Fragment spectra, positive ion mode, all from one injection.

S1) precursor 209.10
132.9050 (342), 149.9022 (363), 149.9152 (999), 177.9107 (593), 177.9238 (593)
Likely inorganic or metal-containing ion. This scan alone may not settle the call. RT = 16.4 min

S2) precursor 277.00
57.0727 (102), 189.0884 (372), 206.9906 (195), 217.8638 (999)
Likely inorganic or metal-containing ion. This scan alone may not settle the call. RT = 16.5 min

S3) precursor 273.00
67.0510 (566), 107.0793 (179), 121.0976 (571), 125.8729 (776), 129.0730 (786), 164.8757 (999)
Likely inorganic or metal-containing ion. This scan alone may not settle the call. RT = 16.4 min

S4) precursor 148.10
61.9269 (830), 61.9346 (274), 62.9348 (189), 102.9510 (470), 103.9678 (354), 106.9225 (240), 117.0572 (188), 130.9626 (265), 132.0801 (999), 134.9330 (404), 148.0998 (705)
Likely inorganic or metal-containing ion. This scan alone may not settle the call. RT = 16.4 min

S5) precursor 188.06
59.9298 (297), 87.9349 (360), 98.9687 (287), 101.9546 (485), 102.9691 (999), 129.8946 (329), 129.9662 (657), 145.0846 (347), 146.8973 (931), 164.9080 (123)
Likely inorganic or metal-containing ion. RT = 16.5 min

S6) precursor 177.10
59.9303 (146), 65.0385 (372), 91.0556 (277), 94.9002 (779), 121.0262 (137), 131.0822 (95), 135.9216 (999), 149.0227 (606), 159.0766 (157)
No annotation. RT = 16.4 min

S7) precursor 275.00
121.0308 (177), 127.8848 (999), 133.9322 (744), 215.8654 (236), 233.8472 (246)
Likely inorganic or metal-containing ion. This scan alone may not settle the call. RT = 16.4 min

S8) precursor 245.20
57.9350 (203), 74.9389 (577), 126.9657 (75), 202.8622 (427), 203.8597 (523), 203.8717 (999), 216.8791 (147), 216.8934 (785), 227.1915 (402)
Likely inorganic or metal-containing ion. This scan alone may not settle the call. RT = 16.4 min

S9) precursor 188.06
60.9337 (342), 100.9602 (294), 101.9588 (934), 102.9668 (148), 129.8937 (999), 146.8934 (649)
Likely inorganic or metal-containing ion. RT = 16.4 min

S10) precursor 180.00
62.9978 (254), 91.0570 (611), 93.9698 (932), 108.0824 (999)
Likely inorganic or metal-containing ion. This scan alone may not settle the call. RT = 16.4 min

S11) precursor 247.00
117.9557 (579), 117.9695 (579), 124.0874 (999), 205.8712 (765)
Likely inorganic or metal-containing ion. This scan alone may not settle the call. RT = 16.4 min

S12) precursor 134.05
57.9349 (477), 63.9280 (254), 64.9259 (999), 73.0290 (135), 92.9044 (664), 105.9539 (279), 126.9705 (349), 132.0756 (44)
Likely inorganic or metal-containing ion. RT = 16.4 min

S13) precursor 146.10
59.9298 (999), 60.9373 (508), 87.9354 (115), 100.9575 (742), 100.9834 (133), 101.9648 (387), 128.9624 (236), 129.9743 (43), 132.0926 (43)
Likely inorganic or metal-containing ion. RT = 16.4 min

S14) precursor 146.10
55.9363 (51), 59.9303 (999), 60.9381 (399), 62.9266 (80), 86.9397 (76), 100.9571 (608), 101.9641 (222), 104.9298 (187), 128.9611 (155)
Likely inorganic or metal-containing ion. RT = 16.5 min

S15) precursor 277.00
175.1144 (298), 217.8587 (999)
Likely inorganic or metal-containing ion. This scan alone may not settle the call. RT = 16.4 min

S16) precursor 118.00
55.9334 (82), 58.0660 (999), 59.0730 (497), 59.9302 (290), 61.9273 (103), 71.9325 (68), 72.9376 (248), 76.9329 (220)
Likely inorganic or metal-containing ion. This scan alone may not settle the call. RT = 16.5 min

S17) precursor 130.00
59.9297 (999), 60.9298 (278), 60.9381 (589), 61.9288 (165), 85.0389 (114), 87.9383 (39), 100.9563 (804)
Likely inorganic or metal-containing ion. RT = 16.4 min

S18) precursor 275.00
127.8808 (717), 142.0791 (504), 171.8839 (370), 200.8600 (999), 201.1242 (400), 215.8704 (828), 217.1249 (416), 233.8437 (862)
Likely inorganic or metal-containing ion. This scan alone may not settle the call. RT = 16.4 min

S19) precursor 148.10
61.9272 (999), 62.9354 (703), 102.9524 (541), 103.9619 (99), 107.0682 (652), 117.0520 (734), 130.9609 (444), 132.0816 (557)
Likely inorganic or metal-containing ion. RT = 16.5 min

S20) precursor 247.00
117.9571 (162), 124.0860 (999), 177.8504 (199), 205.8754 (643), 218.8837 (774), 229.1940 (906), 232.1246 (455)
Likely inorganic or metal-containing ion. This scan alone may not settle the call. RT = 16.4 min

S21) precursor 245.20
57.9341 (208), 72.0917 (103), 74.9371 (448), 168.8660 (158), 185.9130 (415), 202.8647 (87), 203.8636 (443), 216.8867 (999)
Likely inorganic or metal-containing ion. RT = 16.4 min

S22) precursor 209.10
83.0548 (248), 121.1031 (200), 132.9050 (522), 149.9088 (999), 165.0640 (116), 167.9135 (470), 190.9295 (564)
Likely inorganic or metal-containing ion. RT = 16.4 min

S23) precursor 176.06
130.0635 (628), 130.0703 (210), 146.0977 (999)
Likely inorganic or metal-containing ion. This scan alone may not settle the call. RT = 16.5 min

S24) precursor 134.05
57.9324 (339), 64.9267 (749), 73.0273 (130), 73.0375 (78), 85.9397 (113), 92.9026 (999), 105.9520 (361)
Likely inorganic or metal-containing ion. RT = 16.5 min

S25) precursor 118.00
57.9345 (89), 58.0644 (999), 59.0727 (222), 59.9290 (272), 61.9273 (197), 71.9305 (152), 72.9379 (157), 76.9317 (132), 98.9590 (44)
Likely inorganic or metal-containing ion. This scan alone may not settle the call. RT = 16.4 min

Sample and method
Instrument: ABI Sciex 5600 TripleTOF
Run details: run type: standard; material: Blood (serum); chromatography: Reversed phase; ACQUITY UPLC BEH C18 (100 x 2.1mm,1.7um)
Data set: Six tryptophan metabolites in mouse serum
